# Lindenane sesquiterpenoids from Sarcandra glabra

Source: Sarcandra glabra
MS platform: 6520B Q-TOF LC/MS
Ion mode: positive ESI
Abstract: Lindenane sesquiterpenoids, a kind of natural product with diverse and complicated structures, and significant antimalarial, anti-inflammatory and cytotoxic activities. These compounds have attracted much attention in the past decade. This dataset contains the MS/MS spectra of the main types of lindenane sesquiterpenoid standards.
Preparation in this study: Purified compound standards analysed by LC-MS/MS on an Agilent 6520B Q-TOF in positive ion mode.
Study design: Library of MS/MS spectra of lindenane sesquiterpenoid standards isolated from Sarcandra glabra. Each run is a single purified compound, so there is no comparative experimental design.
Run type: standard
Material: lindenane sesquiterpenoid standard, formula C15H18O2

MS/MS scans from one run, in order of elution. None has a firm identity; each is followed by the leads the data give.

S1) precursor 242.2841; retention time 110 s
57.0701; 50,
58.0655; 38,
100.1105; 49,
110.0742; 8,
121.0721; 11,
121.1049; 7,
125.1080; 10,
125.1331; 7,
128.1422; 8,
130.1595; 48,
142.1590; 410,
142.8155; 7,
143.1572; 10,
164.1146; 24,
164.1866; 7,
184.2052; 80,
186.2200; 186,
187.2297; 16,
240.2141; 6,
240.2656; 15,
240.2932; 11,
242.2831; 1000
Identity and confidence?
Tentatively Tetrabutylammonium, CCCC[N+](CCCC)(CCCC)CCCC (C16H36N, [M]+). This scan alone may not settle the call. (p = 0.54).
Peak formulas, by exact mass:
- m/z 242.2831 precursor
- m/z 184.2052 C12H26N+ loss of C4H10
- m/z 142.1590 C9H20N+
- m/z 130.1595 C8H20N+
- m/z 58.0655 C3H8N+
- m/z 57.0701 C4H9+
Candidates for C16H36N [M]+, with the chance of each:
- Tetrabutylammonium, CCCC[N+](CCCC)(CCCC)CCCC 0.54
- not listed 0.46

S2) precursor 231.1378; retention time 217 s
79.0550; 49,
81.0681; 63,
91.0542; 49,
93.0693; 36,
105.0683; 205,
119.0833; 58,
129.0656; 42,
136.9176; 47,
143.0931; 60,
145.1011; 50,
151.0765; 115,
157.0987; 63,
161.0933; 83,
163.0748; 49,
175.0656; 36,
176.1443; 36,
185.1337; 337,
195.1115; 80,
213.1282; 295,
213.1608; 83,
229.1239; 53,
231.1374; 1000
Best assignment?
Ion formula C15H19O2+; adduct and structure open.

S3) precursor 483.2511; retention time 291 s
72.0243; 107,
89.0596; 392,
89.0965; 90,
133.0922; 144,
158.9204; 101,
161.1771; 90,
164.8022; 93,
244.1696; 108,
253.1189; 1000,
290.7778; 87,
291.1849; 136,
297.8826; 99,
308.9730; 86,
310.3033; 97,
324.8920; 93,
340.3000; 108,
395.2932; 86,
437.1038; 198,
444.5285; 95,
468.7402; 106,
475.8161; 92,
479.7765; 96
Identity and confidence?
Small ions: 161.1771 C7H21N4+, 89.0965 C5H13O+, 89.0596 C4H9O2+. Possible markers: 89.0596 (polyethylene glycol unit). No formula scored well. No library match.

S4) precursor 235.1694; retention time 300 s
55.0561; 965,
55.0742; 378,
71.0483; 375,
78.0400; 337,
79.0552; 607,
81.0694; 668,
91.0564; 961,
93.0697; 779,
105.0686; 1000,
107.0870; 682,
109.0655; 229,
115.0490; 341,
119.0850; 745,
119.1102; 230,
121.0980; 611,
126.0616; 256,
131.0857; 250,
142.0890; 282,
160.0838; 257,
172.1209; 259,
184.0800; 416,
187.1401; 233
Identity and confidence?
Ion C15H23O2+, likely [M+H]+ of C15H22O2; structure open. Much of the strong signal is not assigned to this ion.

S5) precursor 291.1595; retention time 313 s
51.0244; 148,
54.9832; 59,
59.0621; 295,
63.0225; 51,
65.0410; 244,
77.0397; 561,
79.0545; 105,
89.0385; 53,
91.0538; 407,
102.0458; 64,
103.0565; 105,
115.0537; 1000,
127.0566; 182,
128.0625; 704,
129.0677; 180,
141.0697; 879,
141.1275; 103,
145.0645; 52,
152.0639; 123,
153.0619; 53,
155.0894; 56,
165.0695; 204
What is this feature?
Ion C17H23O4+, likely [M+H]+ of C17H22O4; structure open. (p = 0.78).
Peak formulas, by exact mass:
- m/z 145.0645 C10H9O+
- m/z 141.1275 C9H17O+
- m/z 141.0697 C11H9+
- m/z 128.0625 C10H8+•
- m/z 115.0537 C9H7+
- m/z 91.0538 C7H7+
- m/z 89.0385 C7H5+
- m/z 79.0545 C6H7+
- m/z 77.0397 C6H5+
- m/z 63.0225 C5H3+

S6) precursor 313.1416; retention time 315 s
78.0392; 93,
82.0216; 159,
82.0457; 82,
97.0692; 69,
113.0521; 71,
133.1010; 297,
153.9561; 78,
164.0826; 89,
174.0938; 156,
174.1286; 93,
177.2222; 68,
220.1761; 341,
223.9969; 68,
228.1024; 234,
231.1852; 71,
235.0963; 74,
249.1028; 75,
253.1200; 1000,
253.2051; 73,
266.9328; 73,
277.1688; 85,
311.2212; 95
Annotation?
Ion C17H22NaO4+, likely [M+Na]+ of C17H22O4; structure open. Another ion of the same compound would help confirm this. (p = 0.78).
Peak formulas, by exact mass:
- m/z 253.1200 C15H18NaO2+ loss of C2H4O2
- m/z 235.0963 C13H15O4+ loss of C4H7Na
- m/z 133.1010 C10H13+

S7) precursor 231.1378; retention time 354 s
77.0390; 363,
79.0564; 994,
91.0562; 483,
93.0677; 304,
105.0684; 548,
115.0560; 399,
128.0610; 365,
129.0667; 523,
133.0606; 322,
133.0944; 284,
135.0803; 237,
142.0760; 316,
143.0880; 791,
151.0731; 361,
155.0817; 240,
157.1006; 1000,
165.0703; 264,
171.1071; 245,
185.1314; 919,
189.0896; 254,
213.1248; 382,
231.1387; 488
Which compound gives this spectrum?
Ion formula C15H19O2+; adduct and structure open. Much of the strong signal is not assigned to this ion.

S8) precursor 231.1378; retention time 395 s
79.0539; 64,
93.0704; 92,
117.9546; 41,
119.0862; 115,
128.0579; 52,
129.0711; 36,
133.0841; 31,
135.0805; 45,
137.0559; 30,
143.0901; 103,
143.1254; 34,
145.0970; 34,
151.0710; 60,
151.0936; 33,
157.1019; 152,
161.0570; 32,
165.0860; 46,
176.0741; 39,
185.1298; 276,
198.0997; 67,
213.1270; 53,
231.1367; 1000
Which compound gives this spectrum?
Ion formula C15H19O2+; adduct and structure open.

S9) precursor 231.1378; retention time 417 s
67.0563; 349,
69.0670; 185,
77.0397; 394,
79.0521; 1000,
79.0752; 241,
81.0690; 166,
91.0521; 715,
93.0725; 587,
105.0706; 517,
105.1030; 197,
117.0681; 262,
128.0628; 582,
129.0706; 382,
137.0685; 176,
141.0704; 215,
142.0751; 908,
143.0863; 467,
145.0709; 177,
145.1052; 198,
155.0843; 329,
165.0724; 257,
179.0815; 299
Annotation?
Ion formula C15H19O2+; adduct and structure open. Much of the strong signal is not assigned to this ion.

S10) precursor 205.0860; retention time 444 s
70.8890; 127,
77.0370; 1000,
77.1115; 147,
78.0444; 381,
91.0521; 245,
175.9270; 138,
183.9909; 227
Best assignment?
Ion formula C12H13O3+; adduct and structure open. This scan alone may not settle the call. Much of the strong signal is not assigned to this ion.
